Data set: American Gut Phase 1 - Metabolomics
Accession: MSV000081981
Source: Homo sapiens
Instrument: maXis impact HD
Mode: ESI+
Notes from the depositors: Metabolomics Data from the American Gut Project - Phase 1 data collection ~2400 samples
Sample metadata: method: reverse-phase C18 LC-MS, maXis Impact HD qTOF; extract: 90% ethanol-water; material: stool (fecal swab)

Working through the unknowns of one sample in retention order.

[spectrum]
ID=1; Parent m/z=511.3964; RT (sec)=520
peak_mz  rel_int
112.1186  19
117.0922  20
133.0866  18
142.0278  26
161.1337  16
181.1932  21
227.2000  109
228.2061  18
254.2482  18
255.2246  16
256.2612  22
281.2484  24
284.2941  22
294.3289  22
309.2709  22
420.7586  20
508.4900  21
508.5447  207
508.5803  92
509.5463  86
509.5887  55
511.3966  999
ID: Best ion formula, uncertain: C28H56NaO6+.

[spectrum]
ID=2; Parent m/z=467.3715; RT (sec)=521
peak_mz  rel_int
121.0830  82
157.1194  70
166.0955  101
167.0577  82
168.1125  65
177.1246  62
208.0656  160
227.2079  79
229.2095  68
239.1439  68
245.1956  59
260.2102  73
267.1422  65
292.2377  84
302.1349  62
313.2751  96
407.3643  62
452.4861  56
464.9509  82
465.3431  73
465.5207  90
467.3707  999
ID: Best ion formula, uncertain: C26H52NaO5+. Another ion of the same compound would help confirm this.

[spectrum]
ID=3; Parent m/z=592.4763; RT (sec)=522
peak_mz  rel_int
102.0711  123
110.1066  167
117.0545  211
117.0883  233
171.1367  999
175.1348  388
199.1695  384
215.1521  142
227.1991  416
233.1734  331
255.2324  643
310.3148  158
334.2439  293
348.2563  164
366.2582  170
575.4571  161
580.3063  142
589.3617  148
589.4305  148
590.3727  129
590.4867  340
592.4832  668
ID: Low-mass fragments fit 117.0545 C5H9O3+. Ranked ion formulas (unconfirmed): C32H66NO8+ (54% of fragment height).

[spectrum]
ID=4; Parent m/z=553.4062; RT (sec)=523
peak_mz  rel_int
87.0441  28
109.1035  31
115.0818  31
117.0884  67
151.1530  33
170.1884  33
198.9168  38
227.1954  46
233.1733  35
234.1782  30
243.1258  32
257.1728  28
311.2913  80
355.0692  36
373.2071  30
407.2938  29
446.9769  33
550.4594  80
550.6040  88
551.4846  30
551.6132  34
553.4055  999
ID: Best ion formula, uncertain: C30H58NaO7+. A better scan would help confirm this.

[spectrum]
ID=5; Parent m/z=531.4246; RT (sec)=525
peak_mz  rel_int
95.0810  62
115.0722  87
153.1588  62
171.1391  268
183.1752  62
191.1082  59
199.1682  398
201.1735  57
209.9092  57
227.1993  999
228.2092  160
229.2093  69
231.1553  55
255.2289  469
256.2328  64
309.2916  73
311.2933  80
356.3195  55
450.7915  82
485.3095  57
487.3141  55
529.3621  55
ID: Composition C30H59O7+; not identified further. A better scan would help confirm this. (p = 0.94).
Structure candidates for C30H58O7 [M+H]+, most likely first: CCCCCCCCC(=O)OCC(C)OCC(C)OCC(C)OCC(C)OC(=O)CCCCCCCC 0.07 | CC(C)CCCCCC(=O)OCC(C)OCC(C)OCC(C)OCC(C)OC(=O)CCCCCC(C)C 0.04 | other 0.89
Peak formulas, by exact mass: 311.2933 = C20H39O2+ | 227.1993 = C14H27O2+ | 199.1682 = C12H23O2+

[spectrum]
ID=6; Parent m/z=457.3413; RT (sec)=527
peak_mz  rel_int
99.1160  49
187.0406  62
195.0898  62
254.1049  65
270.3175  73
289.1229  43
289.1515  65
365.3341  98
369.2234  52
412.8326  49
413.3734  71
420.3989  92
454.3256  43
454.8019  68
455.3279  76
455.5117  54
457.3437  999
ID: Best ion formula, uncertain: C28H45N2O3+. A better scan would help confirm this.

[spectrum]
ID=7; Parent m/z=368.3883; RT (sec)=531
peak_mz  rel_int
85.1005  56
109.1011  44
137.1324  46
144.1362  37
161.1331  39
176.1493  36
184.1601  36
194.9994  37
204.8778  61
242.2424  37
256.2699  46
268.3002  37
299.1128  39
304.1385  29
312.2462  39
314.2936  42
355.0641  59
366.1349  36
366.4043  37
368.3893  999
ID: Best ion formula, uncertain: C24H50NO+. A better scan would help confirm this.

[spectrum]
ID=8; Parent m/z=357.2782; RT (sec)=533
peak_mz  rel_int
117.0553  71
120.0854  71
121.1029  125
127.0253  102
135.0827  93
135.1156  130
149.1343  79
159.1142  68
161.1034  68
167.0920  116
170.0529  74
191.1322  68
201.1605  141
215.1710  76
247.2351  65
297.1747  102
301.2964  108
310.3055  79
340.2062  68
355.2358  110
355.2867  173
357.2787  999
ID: Composition C24H37O2+; not identified further. A better scan would help confirm this.

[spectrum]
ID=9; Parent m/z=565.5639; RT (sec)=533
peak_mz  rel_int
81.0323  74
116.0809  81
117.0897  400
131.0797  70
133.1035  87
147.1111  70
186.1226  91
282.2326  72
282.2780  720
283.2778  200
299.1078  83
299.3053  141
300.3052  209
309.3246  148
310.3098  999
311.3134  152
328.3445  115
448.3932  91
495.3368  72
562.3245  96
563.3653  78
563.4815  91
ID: Low-mass fragments fit 116.0809 C4H10N3O+.

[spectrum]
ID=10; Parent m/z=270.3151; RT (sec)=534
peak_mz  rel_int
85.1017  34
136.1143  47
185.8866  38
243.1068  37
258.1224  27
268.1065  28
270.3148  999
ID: Best ion formula, uncertain: C18H40N+.

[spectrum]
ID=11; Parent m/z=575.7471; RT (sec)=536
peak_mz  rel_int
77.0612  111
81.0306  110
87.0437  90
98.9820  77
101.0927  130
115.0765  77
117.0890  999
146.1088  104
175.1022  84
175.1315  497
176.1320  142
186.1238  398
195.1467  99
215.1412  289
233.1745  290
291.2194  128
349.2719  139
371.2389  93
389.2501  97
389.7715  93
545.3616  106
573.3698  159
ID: Low-mass fragments fit 87.0437 C4H7O2+.

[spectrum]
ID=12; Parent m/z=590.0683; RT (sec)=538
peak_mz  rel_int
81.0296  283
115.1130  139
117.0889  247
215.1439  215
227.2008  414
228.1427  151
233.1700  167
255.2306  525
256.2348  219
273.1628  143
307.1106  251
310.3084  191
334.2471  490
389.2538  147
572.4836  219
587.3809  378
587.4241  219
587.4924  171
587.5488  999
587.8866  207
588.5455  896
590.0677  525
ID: Likely inorganic or metal-containing ion. A better scan would help confirm this. (p = 0.78)

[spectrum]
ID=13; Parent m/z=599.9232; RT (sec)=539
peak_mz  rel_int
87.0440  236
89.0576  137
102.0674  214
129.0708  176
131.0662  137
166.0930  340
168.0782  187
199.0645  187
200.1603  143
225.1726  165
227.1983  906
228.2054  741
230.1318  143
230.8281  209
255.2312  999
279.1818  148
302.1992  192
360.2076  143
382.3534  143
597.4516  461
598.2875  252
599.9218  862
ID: Low-mass fragments fit 87.0440 C4H7O2+.

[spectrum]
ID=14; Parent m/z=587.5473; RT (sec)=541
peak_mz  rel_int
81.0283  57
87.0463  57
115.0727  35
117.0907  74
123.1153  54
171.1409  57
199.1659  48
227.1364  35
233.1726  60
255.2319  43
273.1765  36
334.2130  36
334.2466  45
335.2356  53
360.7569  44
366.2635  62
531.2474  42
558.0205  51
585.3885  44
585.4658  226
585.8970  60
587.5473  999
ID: Best ion formula, uncertain: C36H72N2NaO2+. Another ion of the same compound would help confirm this.

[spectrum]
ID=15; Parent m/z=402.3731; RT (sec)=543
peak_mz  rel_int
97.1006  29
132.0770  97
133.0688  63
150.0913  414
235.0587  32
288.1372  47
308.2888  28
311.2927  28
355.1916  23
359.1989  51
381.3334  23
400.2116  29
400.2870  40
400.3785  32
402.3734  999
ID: Best ion formula, uncertain: C27H48NO+. (p = 0.75).
Structure candidates for C27H47NO [M+H]+, most likely first: N-octadecyl-3-phenylpropanamide, CCCCCCCCCCCCCCCCCCNC(=O)CCc1ccccc1 0.05 | N-ethyl-N-octadecylbenzamide, CCCCCCCCCCCCCCCCCCN(CC)C(=O)c1ccccc1 0.05 | N-decyl-N-(3,7-dimethyloct-6-enyl)-4-methoxyaniline, CCCCCCCCCCN(CCC(C)CCC=C(C)C)c1ccc(OC)cc1 0.05 | N-butyl-4-ethyl-N-tetradecylbenzamide, CCCCCCCCCCCCCCN(CCCC)C(=O)c1ccc(CC)cc1 0.04 | 2,6-dimethyl-N-octadecylbenzamide, CCCCCCCCCCCCCCCCCCNC(=O)c1c(C)cccc1C 0.03 | other 0.78
Peak formulas, by exact mass: 402.3734 = C27H48NO+ (precursor) | 150.0913 = C9H12NO+ | 97.1006 = C7H13+
